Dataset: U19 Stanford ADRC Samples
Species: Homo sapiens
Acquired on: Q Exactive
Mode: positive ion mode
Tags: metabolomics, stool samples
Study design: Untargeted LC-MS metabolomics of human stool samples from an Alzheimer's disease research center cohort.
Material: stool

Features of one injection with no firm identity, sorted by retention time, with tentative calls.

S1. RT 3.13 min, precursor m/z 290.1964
{67.0548, 15} [C5H7+], {69.0704, 16} [C5H9+], {71.0495, 29} [C4H7O+], {81.0339, 15} [C5H5O+], {81.0701, 27} [C6H9+], {93.0702, 15} [C7H9+], {95.0494, 15} [C6H7O+], {95.0857, 33} [C7H11+], {97.0649, 24} [C6H9O+], {99.0442, 100} [C5H7O2+], {99.0806, 18} [C6H11O+], {101.0601, 15} [C5H9O2+], {107.0859, 17} [C8H11+], {109.0650, 24} [C7H9O+], {109.1016, 20} [C8H13+], {113.0601, 17} [C6H9O2+], {117.0550, 22} [C5H9O3+], {119.0860, 15} [C9H11+], {121.1016, 16} [C9H13+], {123.0808, 32} [C8H11O+], {125.0966, 13} [C8H13O+], {133.1018, 14} [C10H13+], {135.0810, 13} [C9H11O+], {137.0968, 15} [C9H13O+], {153.0916, 13} [C9H13O2+], {166.0865, 30}, {169.0865, 13}, {221.1542, 20}, {237.1494, 20} [C14H21O3+ (loss of 2 H2O + NH3)], {239.1647, 20}, {244.0973, 14}, {244.1339, 23}, {245.0814, 16}, {272.1288, 13}, {273.1107, 29}, {273.1860, 19}
ID: Ion formula probably C14H28NO5+.

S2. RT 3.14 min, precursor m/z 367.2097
{59.0497, 3}, {70.0655, 3}, {72.0811, 4}, {81.0338, 6} [C5H5O+], {81.0701, 3}, {83.0857, 4} [C6H11+], {86.0966, 5}, {93.0700, 3}, {95.0492, 3}, {95.0858, 5} [C7H11+], {99.0442, 4} [C5H7O2+], {107.0857, 3}, {111.0807, 4} [C7H11O+], {113.0965, 5} [C7H13O+], {116.0709, 9}, {119.0857, 3}, {123.0806, 4} [C8H11O+], {125.0964, 3}, {135.0807, 3}, {137.0604, 3}, {139.0760, 4} [C8H11O2+], {151.0752, 3}, {166.0865, 4}, {168.1022, 5}, {180.1023, 4}, {183.1020, 5} [C10H15O3+], {201.1127, 82} [C10H17O4+], {202.1158, 5}, {206.0810, 3}, {224.1285, 5}, {226.1440, 4}, {245.1386, 6} [C12H21O5+], {309.1685, 4} [C15H26NaO5+ (loss of C3H6O)], {333.1910, 13}, {350.2007, 3}, {367.2095, 100} [C18H32NaO6+ (precursor)]
ID: Ion formula probably C18H32NaO6+. A better scan would help confirm this.

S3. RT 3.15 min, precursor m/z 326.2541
{57.0340, 8} [C3H5O+], {59.0496, 100} [C3H7O+], {81.0338, 6} [C5H5O+], {81.0701, 6} [C6H9+], {85.0650, 7} [C5H9O+], {93.0701, 8} [C7H9+], {95.0492, 6} [C6H7O+], {95.0856, 8} [C7H11+], {97.0650, 6} [C6H9O+], {99.0442, 11} [C5H7O2+], {99.0806, 6} [C6H11O+], {107.0857, 8} [C8H11+], {109.0649, 10} [C7H9O+], {116.0709, 6}, {117.0913, 24} [C6H13O2+], {119.0859, 7} [C9H11+], {121.1014, 7} [C9H13+], {123.0807, 8} [C8H11O+], {125.0964, 11} [C8H13O+], {127.0757, 5} [C7H11O2+], {131.0859, 5} [C10H11+], {133.0651, 13} [C9H9O+], {133.1016, 6} [C10H13+], {135.0807, 6} [C9H11O+], {137.0602, 28} [C8H9O2+], {143.1069, 6} [C8H15O2+], {151.0758, 7} [C9H11O2+], {153.0913, 6} [C9H13O2+], {163.0755, 17}, {163.1120, 8} [C11H15O+], {165.0911, 5} [C10H13O2+], {175.1329, 6} [C9H19O3+], {209.1541, 6} [C13H21O2+], {291.1591, 5}, {291.1954, 10}, {309.2278, 9} [C15H33O6+ (loss of NH3)]
ID: [M+NH4]+ of C15H32O6; probably PPG (5), CC(O)COC(C)COC(C)COC(C)COC(C)CO or a near isomer. Class: Organooxygen compounds.
Structure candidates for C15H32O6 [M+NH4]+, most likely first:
PPG (5), CC(O)COC(C)COC(C)COC(C)COC(C)CO, p=27%
OCCCOCCCOCCCOCCCOCCCO, p=15%
something else, p=58%

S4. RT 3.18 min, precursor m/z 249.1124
{69.0340, 7} [C4H5O+], {71.0494, 7} [C4H7O+], {85.0650, 6} [C5H9O+], {87.0441, 7} [C4H7O2+], {91.8910, 10}, {93.0700, 9} [C7H9+], {97.0650, 9} [C6H9O+], {99.0443, 7} [C5H7O2+], {100.0758, 21}, {121.0287, 11} [C7H5O2+], {121.0653, 7} [C8H9O+], {123.0810, 8} [C8H11O+], {129.0702, 8} [C10H9+], {130.0868, 7}, {131.0860, 16} [C10H11+], {133.1016, 8} [C10H13+], {145.1015, 9} [C11H13+], {147.0810, 10} [C10H11O+], {151.1122, 8} [C10H15O+ (loss of C4H2O3)], {159.0802, 21} [C11H11O+ (loss of C3H6O3)], {161.0963, 8} [C11H13O+ (loss of C3H4O3)], {164.1439, 7}, {187.0760, 15} [C12H11O2+ (loss of C2H6O2)], {189.0915, 10} [C12H13O2+ (loss of C2H4O2)], {191.1072, 7} [C12H15O2+ (loss of C2H2O2)], {203.0705, 8} [C12H11O3+ (loss of C2H6O)], {204.0788, 7} [C12H12O3+•], {204.1021, 6}, {205.0866, 7} [C12H13O3+ (loss of C2H4O)], {205.1345, 7}, {222.1127, 7}, {231.1019, 11} [C14H15O3+ (loss of H2O)], {231.1384, 6}, {232.0968, 12}, {233.1537, 7}, {249.1125, 100} [C14H17O4+ (precursor)]
ID: C14H17O4+; most likely C14H16O4 as [M+H]+. No structure assigned.

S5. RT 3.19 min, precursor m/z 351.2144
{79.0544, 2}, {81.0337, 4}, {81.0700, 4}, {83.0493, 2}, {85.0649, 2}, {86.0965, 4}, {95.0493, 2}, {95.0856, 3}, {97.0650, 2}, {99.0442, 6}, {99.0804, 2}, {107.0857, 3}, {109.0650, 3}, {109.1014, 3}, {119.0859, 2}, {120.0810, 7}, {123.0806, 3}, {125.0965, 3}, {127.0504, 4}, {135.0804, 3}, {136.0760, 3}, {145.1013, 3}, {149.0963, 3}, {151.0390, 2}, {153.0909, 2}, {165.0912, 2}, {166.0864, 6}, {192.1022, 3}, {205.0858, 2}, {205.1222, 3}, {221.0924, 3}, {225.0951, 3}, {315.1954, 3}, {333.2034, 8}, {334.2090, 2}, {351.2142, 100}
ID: Formula candidates: C16H27N6O3+, score 0.88. The first would be C16H26N6O3 as [M+H]+. Under C16H27N6O3+: peaks explained: 333.2034 C16H25N6O2+, 221.0924 C11H13N2O3+, 205.0858 C12H13O3+, 192.1022 C11H14NO2+, 166.0864 C9H12NO2+, 165.0912 C10H13O2+, 153.0909 C9H13O2+, 151.0390 C8H7O3+, 149.0963 C10H13O+, 145.1013 C11H13+, 136.0760 C8H10NO+, 135.0804 C9H11O+, 127.0504 C5H7N2O2+, 125.0965 C8H13O+, 123.0806 C8H11O+, 120.0810 C8H10N+, 119.0859 C9H11+, 109.1014 C8H13+, 109.0650 C7H9O+, 107.0857 C8H11+, 99.0804 C6H11O+, 99.0442 C5H7O2+, 97.0650 C6H9O+, 95.0856 C7H11+, 95.0493 C6H7O+, 86.0965 C5H12N+, 85.0649 C5H9O+, 83.0493 C5H7O+, 81.0700 C6H9+, 81.0337 C5H5O+, 79.0544 C6H7+. Losses from the precursor: H2O to 333.2034.

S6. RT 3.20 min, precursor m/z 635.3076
{69.0340, 3}, {70.0655, 7} [C4H8N+], {81.0336, 9} [C5H5O+], {83.0856, 3}, {86.0967, 10} [C5H12N+], {87.0442, 12} [C4H7O2+], {89.0598, 49}, {100.9548, 4}, {101.9340, 4}, {120.0810, 7} [C8H10N+], {133.0863, 24}, {151.0755, 4}, {165.8629, 4}, {180.1021, 6} [C10H14NO2+], {234.9246, 4}, {239.1488, 5} [C10H23O6+], {251.7938, 3}, {264.0642, 3}, {275.9105, 4}, {283.1759, 5}, {325.1324, 4}, {343.1659, 100} [C19H23N2O4+], {343.2381, 4}, {344.1731, 55} [C19H24N2O4+•], {347.9855, 4}, {370.3859, 4}, {380.1231, 4}, {417.2786, 4}, {418.7571, 4}, {483.2420, 4}
ID: Ion formula probably C34H43N4O8+. A better scan would help confirm this.

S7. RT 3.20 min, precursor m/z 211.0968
{105.0336, 67} [C7H5O+], {106.0368, 5}, {149.0598, 100} [C9H9O2+ (loss of C2H6O2)], {150.0630, 10}
ID: [M+H]+ of C11H14O4; a weak lead is 2-(2-Hydroxyethoxy)ethyl benzoate, O=C(OCCOCCO)c1ccccc1 or something close to it. Class: Benzene and substituted derivatives.
Structure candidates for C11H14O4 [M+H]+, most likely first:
2-(2-Hydroxyethoxy)ethyl benzoate, O=C(OCCOCCO)c1ccccc1, p=44%
something else, p=56%

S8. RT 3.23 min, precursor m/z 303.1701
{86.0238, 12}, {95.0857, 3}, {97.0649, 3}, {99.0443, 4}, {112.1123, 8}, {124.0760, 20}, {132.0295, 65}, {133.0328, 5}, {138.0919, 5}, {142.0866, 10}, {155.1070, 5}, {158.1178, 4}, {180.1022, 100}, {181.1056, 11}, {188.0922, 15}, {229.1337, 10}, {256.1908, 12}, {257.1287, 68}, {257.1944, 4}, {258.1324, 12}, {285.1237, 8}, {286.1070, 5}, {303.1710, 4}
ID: Losses from the precursor: C2H6O to 257.1287. Fragments with one fitting formula: 142.0866 C7H12NO2+, 124.0760 C7H10NO+, 112.1123 C7H14N+, 86.0238 C3H4NO2+.

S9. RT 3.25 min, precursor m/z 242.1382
{81.0701, 6} [C6H9+], {83.0494, 23} [C5H7O+], {84.0446, 7} [C4H6NO+], {86.0966, 9} [C5H12N+], {95.0856, 14} [C7H11+], {97.0650, 7} [C6H9O+], {99.0441, 14} [C5H7O2+], {101.0599, 11} [C5H9O2+], {105.0701, 7} [C8H9+], {107.0858, 8} [C8H11+], {109.0651, 8} [C7H9O+], {111.0805, 13} [C7H11O+], {119.0858, 9} [C9H11+], {121.1015, 14} [C9H13+], {123.0807, 15} [C8H11O+], {123.1171, 13} [C9H15+], {125.0965, 13} [C8H13O+], {126.1281, 6} [C8H16N+], {130.0501, 8} [C5H8NO3+], {133.1014, 9} [C10H13+], {137.0965, 7} [C9H13O+], {139.0757, 7} [C8H11O2+], {143.1069, 11} [C8H15O2+ (loss of C4H5NO2)], {149.0601, 12} [C9H9O2+ (loss of C3H11NO2)], {163.0755, 7} [C10H11O2+ (loss of C2H9NO2)], {163.1118, 8} [C11H15O+ (loss of CH5NO3)], {165.0913, 6} [C10H13O2+ (loss of C2H7NO2)], {168.1386, 18} [C10H18NO+ (loss of C2H2O3)], {179.1069, 6} [C11H15O2+ (loss of CH5NO2)], {181.1225, 8} [C11H17O2+ (loss of CH3NO2)], {196.1338, 100} [C11H18NO2+ (loss of CH2O2)], {197.1376, 13}, {207.1385, 11}, {223.1332, 6}, {225.1487, 13}, {242.1389, 22} [C12H20NO4+ (precursor)]
ID: C12H20NO4+; most likely C12H19NO4 as [M+H]+. No structure assigned.
Structure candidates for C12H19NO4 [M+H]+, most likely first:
CCC(C)(C)C(=O)C(=O)N1CCCC1C(=O)O, p=7%
CCCCCCC(=O)N1C(=O)CCC1C(=O)O (in silico), p=4%
something else, p=89%

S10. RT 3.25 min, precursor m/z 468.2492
{89.0598, 6}, {110.0715, 5} [C5H8N3+], {133.0861, 3}, {156.0770, 5} [C6H10N3O2+], {271.1448, 4}, {285.1600, 7} [C17H21N2O2+], {343.1655, 16} [C19H23N2O4+], {344.1734, 100} [C19H24N2O4+•], {345.1778, 24}, {468.2490, 17} [C26H34N3O5+ (precursor)]
ID: Ion formula probably C26H34N3O5+. A better scan would help confirm this.

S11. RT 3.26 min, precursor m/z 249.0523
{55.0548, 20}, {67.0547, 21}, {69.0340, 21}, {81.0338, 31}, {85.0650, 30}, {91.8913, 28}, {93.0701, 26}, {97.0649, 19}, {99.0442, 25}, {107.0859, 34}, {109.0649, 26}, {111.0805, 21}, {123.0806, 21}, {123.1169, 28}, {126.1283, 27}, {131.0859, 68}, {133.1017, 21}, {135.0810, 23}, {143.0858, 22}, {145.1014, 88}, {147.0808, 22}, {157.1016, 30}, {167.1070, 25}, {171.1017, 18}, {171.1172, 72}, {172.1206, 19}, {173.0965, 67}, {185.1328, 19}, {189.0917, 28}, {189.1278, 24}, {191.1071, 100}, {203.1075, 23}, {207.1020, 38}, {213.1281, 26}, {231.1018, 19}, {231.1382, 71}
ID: Ion formula probably C11H14KO4+. A better scan would help confirm this.

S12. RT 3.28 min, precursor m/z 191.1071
{58.0657, 11}, {79.0544, 9} [C6H7+], {91.0544, 10} [C7H7+], {93.0701, 21} [C7H9+ (loss of C5H6O2)], {95.0493, 10} [C6H7O+ (loss of C6H8O)], {100.0244, 10}, {105.0700, 21} [C8H9+ (loss of C4H6O2)], {105.9631, 20}, {107.0857, 25} [C8H11+ (loss of C4H4O2)], {107.9603, 10}, {109.1014, 13} [C8H13+ (loss of C4H2O2)], {110.0089, 22}, {119.0859, 22} [C9H11+ (loss of C3H4O2)], {121.1017, 9} [C9H13+ (loss of C3H2O2)], {128.0196, 100}, {131.0857, 36} [C10H11+ (loss of C2H4O2)], {133.0650, 28} [C9H9O+ (loss of C3H6O)], {133.1015, 90} [C10H13+ (loss of C2H2O2)], {134.1047, 8}, {135.0807, 20} [C9H11O+ (loss of C3H4O)], {135.1171, 15} [C10H15+ (loss of C2O2)], {137.0600, 10} [C8H9O2+ (loss of C4H6)], {145.1016, 33} [C11H13+ (loss of CH2O2)], {146.0298, 9}, {146.1046, 14}, {147.1173, 19} [C11H15+ (loss of CO2)], {149.0964, 29} [C10H13O+ (loss of C2H2O)], {149.1329, 10}, {149.9532, 13}, {155.0854, 9} [C12H11+ (loss of 2 H2O)], {163.1117, 38} [C11H15O+ (loss of CO)], {173.0964, 16} [C12H13O+ (loss of H2O)], {173.1329, 27}, {181.8347, 8}, {184.9795, 8}, {191.1071, 65} [C12H15O2+ (precursor)]
ID: Composition C12H15O2+; not identified further.

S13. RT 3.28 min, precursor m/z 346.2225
{59.0496, 76} [C3H7O+], {60.0449, 32}, {71.0496, 30} [C4H7O+], {79.0544, 17} [C6H7+], {81.0338, 16} [C5H5O+], {81.0702, 29} [C6H9+], {85.0650, 18} [C5H9O+], {95.0492, 21} [C6H7O+], {95.0856, 24} [C7H11+], {97.0649, 18} [C6H9O+], {97.1013, 30} [C7H13+], {99.0442, 26} [C5H7O2+], {105.0701, 20} [C8H9+], {107.0857, 90} [C8H11+], {109.0651, 16} [C7H9O+], {109.1014, 16} [C8H13+], {119.0858, 18} [C9H11+], {121.1015, 16} [C9H13+], {123.0808, 28} [C8H11O+], {125.0601, 32} [C7H9O2+], {125.0964, 100} [C8H13O+], {127.0758, 20} [C7H11O2+], {127.1121, 19} [C8H15O+], {135.0808, 15} [C9H11O+], {137.0965, 16} [C9H13O+], {143.1070, 77} [C8H15O2+], {147.1170, 16} [C11H15+], {151.0391, 22} [C8H7O3+], {151.0757, 22} [C9H11O2+], {153.0912, 20} [C9H13O2+], {155.1070, 30} [C9H15O2+], {206.0817, 30}, {275.2009, 40}, {293.1748, 32} [C17H25O4+ (loss of 2 H2O + NH3)], {293.2113, 29}, {311.1855, 29} [C17H27O5+ (loss of H2O + NH3)]
ID: Ion formula probably C17H32NO6+.

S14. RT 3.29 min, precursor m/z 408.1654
{271.0966, 7} [C16H15O4+], {281.0810, 7} [C17H13O4+], {313.1073, 44} [C18H17O5+ (loss of C2H9NO3)], {314.1106, 9}, {355.1179, 100} [C20H19O6+ (loss of 2 H2O + NH3)], {356.1213, 22}, {373.1285, 16} [C20H21O7+ (loss of H2O + NH3)], {374.1319, 4}
ID: [M+NH4]+ of C20H22O8; best candidate, uncertain: COc1cc(CCC(=O)O)cc(-c2cc(CCC(=O)O)cc(OC)c2O)c1O. Class: Phenylpropanoic acids.
Structure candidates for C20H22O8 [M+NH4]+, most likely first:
COc1cc(CCC(=O)O)cc(-c2cc(CCC(=O)O)cc(OC)c2O)c1O, p=64%
something else, p=36%

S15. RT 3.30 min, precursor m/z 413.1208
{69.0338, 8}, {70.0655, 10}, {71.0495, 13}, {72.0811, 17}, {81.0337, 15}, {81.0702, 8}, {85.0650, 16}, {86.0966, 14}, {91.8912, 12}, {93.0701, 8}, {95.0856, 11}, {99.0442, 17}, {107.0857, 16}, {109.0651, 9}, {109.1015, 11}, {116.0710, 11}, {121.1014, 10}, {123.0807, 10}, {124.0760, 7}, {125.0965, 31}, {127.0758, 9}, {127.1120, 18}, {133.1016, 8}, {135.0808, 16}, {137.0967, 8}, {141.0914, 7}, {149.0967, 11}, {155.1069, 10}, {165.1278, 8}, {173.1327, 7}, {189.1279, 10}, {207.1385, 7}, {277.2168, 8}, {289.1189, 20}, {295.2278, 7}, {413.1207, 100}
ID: Formula candidates: C17H21N2O10+, score 0.11. Fragments with one fitting formula: 173.1327 C13H17+, 165.1278 C11H17O+, 155.1069 C9H15O2+, 149.0967 C10H13O+, 141.0914 C8H13O2+, 137.0967 C9H13O+, 135.0808 C9H11O+, 133.1016 C10H13+, 127.1120 C8H15O+, 127.0758 C7H11O2+, 125.0965 C8H13O+, 124.0760 C7H10NO+, 123.0807 C8H11O+, 121.1014 C9H13+, 116.0710 C5H10NO2+, 109.1015 C8H13+, 109.0651 C7H9O+, 107.0857 C8H11+, 99.0442 C5H7O2+, 95.0856 C7H11+, 93.0701 C7H9+, 86.0966 C5H12N+, 85.0650 C5H9O+, 81.0702 C6H9+, 81.0337 C5H5O+, 72.0811 C4H10N+, 71.0495 C4H7O+, 70.0655 C4H8N+, 69.0338 C4H5O+. Commonly read as 86.0966 (leucine or isoleucine immonium), 70.0655 (proline immonium), though other structures fit.
